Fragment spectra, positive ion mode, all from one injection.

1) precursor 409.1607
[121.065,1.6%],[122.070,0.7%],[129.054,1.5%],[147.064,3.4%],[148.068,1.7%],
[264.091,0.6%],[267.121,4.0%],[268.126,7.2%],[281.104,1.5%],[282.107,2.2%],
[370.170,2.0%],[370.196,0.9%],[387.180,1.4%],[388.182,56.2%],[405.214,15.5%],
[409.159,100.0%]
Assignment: Best ion formula, uncertain: C22H26NaO6+. Another ion of the same compound would help confirm this. RT 32 s.

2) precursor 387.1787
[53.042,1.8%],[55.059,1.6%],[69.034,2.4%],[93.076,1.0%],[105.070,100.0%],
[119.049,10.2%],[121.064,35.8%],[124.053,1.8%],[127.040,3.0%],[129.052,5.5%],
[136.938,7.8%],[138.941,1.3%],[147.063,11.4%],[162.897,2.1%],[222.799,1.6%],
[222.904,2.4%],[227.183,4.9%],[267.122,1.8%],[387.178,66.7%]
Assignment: Ion C22H27O6+, likely [M+H]+ of C22H26O6; structure open. This scan alone may not settle the call. (p = 0.84). RT 29 s.
Peaks:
  105.070: C8H9+
  119.049: C8H7O+
  121.064: C8H9O+
  387.178: precursor
Ranked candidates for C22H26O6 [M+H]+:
  43% Cc1ccc(C2OC3COC(c4ccc(C)cc4)OC3C(C(O)CO)O2)cc1
  57% other

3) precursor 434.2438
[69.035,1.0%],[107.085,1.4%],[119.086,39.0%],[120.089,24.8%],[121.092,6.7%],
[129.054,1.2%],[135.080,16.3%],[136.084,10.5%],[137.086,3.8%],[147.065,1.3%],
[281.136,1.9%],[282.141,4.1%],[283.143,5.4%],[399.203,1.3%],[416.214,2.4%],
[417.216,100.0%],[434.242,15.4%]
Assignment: Low-mass fragments fit 119.086 C9H11+. Candidate ion formulas, none certain: C26H32N3O3+ (score 0.21, explains 79%). RT 35 s.

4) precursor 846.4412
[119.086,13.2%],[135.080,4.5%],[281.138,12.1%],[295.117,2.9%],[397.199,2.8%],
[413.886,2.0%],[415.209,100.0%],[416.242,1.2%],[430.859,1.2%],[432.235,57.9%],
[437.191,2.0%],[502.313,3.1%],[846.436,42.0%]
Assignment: Best ion formula, uncertain: C48H64NO12+. Another ion of the same compound would help confirm this. (p = 0.74). RT 36 s.
Peaks:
  119.086: C9H11+
  135.080: C9H11O+
  281.138: C15H21O5+
  415.209: C24H31O6+
  846.436: precursor

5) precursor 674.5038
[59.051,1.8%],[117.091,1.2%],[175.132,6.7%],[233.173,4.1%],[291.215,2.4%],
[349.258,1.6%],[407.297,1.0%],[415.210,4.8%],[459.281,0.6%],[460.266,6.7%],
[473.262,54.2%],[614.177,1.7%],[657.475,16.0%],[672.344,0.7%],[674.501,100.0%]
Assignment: Candidate ion formulas, none certain: C39H68N3O6+ (score 0.27, explains 54%). RT 44 s.

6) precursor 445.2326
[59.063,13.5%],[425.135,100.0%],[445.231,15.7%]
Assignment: Best ion formula, uncertain: C24H33N2O6+. Another ion of the same compound would help confirm this. Much of the strong signal is not assigned to this ion. RT 30 s.

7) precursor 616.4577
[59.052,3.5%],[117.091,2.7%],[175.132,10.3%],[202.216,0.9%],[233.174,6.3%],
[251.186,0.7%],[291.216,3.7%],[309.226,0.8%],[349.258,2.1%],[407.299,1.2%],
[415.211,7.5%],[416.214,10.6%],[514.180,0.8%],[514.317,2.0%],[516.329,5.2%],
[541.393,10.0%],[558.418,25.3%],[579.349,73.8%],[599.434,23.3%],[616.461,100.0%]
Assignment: Best ion formula, uncertain: C30H66NO11+. This scan alone may not settle the call. RT 38 s.

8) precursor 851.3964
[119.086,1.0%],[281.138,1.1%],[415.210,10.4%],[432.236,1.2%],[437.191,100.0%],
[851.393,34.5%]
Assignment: Best ion formula, uncertain: C48H60NaO12+. This scan alone may not settle the call. (p = 0.77). RT 36 s.

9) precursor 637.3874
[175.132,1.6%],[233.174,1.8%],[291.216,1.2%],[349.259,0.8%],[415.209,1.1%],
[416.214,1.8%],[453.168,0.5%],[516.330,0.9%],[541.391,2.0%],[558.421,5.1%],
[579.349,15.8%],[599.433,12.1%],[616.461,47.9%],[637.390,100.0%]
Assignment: Best ion formula, uncertain: C30H62KO11+. Another ion of the same compound would help confirm this. RT 38 s.

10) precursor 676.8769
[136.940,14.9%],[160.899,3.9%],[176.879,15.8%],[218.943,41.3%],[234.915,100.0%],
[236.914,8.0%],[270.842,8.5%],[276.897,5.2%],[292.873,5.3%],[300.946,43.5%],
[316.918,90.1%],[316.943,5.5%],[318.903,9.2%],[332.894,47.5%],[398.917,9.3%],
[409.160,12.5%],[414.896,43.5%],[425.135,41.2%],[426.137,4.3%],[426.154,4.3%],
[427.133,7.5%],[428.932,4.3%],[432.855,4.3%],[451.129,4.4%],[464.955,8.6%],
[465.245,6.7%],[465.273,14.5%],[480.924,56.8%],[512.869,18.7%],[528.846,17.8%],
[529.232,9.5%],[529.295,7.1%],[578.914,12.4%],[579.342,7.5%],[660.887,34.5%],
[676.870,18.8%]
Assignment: Likely inorganic or metal-containing ion. This scan alone may not settle the call. (p = 0.75). RT 29 s.

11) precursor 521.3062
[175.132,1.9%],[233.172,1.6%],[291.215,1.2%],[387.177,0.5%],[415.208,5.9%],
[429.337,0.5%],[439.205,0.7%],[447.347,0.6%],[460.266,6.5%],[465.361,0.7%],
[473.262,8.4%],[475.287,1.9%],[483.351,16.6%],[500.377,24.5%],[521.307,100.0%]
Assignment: Best ion formula, uncertain: C24H50KO9+. Another ion of the same compound would help confirm this. RT 33 s.

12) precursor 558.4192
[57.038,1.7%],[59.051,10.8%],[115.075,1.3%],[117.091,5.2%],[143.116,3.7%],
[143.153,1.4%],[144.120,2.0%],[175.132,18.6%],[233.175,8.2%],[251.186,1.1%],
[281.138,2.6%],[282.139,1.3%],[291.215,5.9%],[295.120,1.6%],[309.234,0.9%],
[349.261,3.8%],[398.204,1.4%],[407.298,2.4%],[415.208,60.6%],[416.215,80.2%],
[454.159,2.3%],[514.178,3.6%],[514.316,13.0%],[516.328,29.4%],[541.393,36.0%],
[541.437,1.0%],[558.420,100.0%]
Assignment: Best ion formula, uncertain: C27H60NO10+. This scan alone may not settle the call. Much of the strong signal is not assigned to this ion. RT 38 s.

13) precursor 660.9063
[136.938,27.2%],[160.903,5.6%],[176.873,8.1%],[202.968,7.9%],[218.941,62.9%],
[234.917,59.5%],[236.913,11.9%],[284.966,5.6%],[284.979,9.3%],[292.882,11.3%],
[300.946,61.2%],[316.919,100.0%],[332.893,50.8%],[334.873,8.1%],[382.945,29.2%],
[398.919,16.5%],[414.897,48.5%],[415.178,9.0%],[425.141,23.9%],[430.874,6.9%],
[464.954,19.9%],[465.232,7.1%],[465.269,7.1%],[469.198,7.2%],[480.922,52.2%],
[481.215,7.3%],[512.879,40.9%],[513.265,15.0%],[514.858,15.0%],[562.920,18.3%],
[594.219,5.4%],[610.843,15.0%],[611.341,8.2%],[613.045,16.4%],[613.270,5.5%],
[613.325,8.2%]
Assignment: Likely inorganic or metal-containing ion. This scan alone may not settle the call. (p = 0.61). RT 29 s.

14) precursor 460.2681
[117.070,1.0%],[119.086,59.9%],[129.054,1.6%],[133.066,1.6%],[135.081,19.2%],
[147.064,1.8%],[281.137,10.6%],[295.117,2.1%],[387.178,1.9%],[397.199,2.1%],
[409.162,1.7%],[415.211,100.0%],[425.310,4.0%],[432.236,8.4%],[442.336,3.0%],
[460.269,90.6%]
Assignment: Best ion formula, uncertain: C26H38NO6+. (p = 0.59). RT 32 s.
Peaks:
  119.086: C9H11+
  135.081: C9H11O+
  281.137: C15H21O5+ (C11H17NO lost)
  415.211: C24H31O6+ (C2H7N lost)
  432.236: C24H34NO6+ (C2H4 lost)
  460.269: precursor

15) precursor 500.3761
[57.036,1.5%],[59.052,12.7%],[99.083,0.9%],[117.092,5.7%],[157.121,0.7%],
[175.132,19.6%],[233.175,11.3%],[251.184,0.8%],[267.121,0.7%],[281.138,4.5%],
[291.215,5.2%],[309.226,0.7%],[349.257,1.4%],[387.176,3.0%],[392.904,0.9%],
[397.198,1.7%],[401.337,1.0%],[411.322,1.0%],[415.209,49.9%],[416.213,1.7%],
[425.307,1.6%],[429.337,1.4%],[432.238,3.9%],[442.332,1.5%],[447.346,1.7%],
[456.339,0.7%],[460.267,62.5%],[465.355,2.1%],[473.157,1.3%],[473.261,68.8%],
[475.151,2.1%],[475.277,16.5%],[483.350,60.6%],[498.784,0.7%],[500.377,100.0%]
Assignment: Best ion formula, uncertain: C24H54NO9+. Much of the strong signal is not assigned to this ion. RT 33 s.

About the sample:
Sample origin: Homo sapiens
Material: plasma
Dataset: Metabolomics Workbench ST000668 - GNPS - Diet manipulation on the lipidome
Keywords: Metabolomics Workbench, ST000668, MS analysis
